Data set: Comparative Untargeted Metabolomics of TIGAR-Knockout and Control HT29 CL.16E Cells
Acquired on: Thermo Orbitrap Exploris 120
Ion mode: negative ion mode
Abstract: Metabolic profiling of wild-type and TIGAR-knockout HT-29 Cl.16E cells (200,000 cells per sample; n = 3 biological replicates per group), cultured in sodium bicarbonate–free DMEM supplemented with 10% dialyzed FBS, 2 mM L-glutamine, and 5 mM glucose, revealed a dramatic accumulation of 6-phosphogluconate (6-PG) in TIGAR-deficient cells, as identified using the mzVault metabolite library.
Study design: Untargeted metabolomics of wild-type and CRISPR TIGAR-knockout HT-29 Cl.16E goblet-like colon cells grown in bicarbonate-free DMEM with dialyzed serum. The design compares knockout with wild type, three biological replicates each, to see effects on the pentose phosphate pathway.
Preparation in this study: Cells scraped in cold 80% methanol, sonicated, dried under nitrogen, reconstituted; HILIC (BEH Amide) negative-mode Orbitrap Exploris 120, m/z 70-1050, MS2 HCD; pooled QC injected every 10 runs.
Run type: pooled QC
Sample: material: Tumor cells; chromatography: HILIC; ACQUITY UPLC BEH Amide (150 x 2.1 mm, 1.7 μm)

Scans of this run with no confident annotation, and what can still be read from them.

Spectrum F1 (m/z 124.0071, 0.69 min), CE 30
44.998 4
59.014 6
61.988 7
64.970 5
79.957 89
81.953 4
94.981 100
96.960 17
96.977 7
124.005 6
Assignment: [M-H]- of C2H7NO3S; best candidate, uncertain: Taurine, NCCS(=O)(=O)O.
Ranked candidates for C2H7NO3S [M-H]-: 55% Taurine, NCCS(=O)(=O)O | 45% none of these
Fragment ions: 94.981: CH3O3S- | 64.970: HO2S- | 59.014: C2H3O2-

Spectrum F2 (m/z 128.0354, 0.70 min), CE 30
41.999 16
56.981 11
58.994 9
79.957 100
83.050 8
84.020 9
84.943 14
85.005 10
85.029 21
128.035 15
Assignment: Tentative composition C5H6NO3-. The spectrum may be mixed.

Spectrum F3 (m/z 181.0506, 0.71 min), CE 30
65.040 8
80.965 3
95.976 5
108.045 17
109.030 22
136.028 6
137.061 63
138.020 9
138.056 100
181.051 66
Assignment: Ion formula C9H9O4-; adduct and structure open.

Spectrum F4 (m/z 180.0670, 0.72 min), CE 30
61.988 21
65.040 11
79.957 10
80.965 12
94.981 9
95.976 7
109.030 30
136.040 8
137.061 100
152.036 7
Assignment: Tentative composition C9H10NO3-.
Fragment ions: 152.036: C7H6NO3- | 137.061: C8H9O2- | 136.040: C7H6NO2- | 109.030: C6H5O2- | 65.040: C5H5-

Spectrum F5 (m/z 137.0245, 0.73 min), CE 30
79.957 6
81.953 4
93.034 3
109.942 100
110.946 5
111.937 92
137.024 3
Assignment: Likely formula C7H6O3 ([M-H]-, ion C7H5O3-). Some main peaks are unassigned, so the spectrum may be mixed. The spectrum may be mixed.

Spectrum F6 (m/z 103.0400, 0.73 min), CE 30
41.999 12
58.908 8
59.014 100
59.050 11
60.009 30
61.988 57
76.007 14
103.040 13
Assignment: Ion formula C4H7O3-; adduct and structure open.

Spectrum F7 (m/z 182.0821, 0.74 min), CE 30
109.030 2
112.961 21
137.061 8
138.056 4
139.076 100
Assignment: Likely formula C9H13NO3 ([M-H]-, ion C9H12NO3-).
Fragment ions: 139.076: C8H11O2- | 138.056: C7H8NO2- | 137.061: C8H9O2-

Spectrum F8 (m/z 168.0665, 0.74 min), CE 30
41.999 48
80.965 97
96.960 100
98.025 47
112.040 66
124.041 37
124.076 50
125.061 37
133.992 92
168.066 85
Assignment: Tentative composition C8H10NO3-. A better scan would help confirm this. The spectrum may be mixed.

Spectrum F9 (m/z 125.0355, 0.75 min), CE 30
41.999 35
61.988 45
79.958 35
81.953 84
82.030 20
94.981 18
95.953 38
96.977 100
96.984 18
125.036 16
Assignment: Tentative composition C5H5N2O2-.

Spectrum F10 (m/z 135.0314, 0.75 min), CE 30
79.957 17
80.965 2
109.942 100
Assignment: Tentative composition C5H3N4O-. Some main peaks are unassigned, so the spectrum may be mixed.

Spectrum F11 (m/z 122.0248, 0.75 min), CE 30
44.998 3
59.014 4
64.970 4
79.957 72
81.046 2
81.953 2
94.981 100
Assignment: Tentative composition C6H4NO2-. Some main peaks are unassigned, so the spectrum may be mixed.

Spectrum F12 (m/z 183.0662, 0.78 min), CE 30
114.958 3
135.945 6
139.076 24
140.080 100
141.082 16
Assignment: Likely formula C9H12O4 ([M-H]-, ion C9H11O4-). Some main peaks are unassigned, so the spectrum may be mixed.

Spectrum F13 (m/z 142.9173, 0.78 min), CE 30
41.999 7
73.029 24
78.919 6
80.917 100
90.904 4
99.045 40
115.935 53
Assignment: No annotation.

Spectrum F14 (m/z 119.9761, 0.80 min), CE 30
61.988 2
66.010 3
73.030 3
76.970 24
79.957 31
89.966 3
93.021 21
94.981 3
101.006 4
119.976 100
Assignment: Likely formula C2H3NO3S ([M-H]-, ion C2H2NO3S-). The spectrum may be mixed.
Ranked candidates for C2H3NO3S [M-H]-: 18% 1,1-dioxothiazetidin-3-one, O=C1CS(=O)(=O)N1 | 18% N-(oxomethylidene)methanesulfonamide, CS(=O)(=O)N=C=O | 64% none of these
Fragment ions: 119.976: C2H2NO3S- (precursor) | 89.966: CNO2S- | 76.970: CHO2S-

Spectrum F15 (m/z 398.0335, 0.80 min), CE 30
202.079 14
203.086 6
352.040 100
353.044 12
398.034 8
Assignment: Tentative formulas, best first: C19H12NO7S-, score 0.13.

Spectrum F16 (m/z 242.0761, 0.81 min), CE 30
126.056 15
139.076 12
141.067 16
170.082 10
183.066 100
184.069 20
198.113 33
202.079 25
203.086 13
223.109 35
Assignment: Fragments with one fitting formula: 141.067 C6H9N2O2-.

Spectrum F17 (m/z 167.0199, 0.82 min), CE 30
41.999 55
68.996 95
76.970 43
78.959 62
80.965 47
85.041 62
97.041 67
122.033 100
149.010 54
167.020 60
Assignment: Precursor loses H2O to 149.010.

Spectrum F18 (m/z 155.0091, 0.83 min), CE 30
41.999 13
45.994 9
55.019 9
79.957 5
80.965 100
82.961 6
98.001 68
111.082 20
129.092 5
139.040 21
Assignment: Fragments with one fitting formula: 55.019 C3H3O-.

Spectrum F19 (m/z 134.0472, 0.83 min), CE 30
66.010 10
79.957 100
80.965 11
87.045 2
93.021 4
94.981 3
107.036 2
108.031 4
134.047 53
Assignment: Likely formula C5H5N5 ([M-H]-, ion C5H4N5-). Some main peaks are unassigned, so the spectrum may be mixed.

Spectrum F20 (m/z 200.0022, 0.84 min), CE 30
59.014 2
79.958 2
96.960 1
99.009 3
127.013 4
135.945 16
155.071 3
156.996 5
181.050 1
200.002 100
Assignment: Ion formula C7H6NO4S-; adduct and structure open. A better scan would help confirm this.

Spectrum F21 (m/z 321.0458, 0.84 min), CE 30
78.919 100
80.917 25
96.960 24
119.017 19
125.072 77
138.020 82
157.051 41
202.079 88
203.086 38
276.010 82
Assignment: Fragments with one fitting formula: 157.051 C7H9O4-.

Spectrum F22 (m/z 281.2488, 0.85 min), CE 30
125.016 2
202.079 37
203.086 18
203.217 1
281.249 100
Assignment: Tentative composition C18H33O2-.

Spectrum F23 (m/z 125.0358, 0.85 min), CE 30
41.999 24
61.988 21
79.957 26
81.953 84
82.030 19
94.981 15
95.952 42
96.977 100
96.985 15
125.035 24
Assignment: Tentative composition C5H5N2O2-. The spectrum may be mixed.

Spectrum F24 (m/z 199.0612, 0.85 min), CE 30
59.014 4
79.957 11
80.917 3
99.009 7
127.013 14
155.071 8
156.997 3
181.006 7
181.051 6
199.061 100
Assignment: Ion formula C9H11O5-; adduct and structure open.

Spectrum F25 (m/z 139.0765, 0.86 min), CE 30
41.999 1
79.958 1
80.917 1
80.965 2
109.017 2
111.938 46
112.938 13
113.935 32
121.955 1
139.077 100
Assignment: Tentative composition C8H11O2-.

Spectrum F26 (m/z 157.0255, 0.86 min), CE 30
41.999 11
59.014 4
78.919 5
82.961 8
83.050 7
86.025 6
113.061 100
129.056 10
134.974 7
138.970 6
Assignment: Ion formula C5H5N2O4-; adduct and structure open. Some main peaks are unassigned, so the spectrum may be mixed.

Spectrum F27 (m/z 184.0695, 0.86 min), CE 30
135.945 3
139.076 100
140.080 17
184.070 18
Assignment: Likely formula C9H12O4 ([M-H]-, ion C9H11O4-). What was isolated is the M+1 isotope of that ion.

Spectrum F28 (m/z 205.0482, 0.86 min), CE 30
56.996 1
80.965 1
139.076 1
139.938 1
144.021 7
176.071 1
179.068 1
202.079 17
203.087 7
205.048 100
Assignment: Ion formula C9H10NaO4-; adduct and structure open. This ion alone may not settle the call.

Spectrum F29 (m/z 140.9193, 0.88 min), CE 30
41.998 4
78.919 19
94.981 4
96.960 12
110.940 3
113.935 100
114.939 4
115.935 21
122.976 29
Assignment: Reads as inorganic or metal-containing ion.

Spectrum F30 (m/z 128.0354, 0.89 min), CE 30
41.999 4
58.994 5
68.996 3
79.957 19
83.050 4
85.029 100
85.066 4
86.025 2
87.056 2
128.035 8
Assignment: Tentative composition C5H6NO3-. A better scan would help confirm this. The spectrum may be mixed.
Fragment ions: 128.035: C5H6NO3- (precursor) | 85.029: C4H5O2- | 41.999: CNO-

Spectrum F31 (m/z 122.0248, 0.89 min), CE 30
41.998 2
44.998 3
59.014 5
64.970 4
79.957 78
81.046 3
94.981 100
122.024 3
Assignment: Tentative composition C6H4NO2-. Some main peaks are unassigned, so the spectrum may be mixed.

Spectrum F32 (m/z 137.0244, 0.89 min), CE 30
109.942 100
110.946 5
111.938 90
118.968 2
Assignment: Likely formula C7H6O3 ([M-H]-, ion C7H5O3-). Some main peaks are unassigned, so the spectrum may be mixed.

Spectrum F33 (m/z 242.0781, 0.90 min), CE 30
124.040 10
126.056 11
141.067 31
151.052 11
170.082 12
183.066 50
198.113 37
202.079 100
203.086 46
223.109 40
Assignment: Tentative composition C9H12N3O5-. A better scan would help confirm this. Some main peaks are unassigned, so the spectrum may be mixed.

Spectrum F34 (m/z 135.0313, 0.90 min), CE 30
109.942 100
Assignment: Tentative composition C5H3N4O-. This ion alone may not settle the call. Some main peaks are unassigned, so the spectrum may be mixed. The spectrum may be mixed.
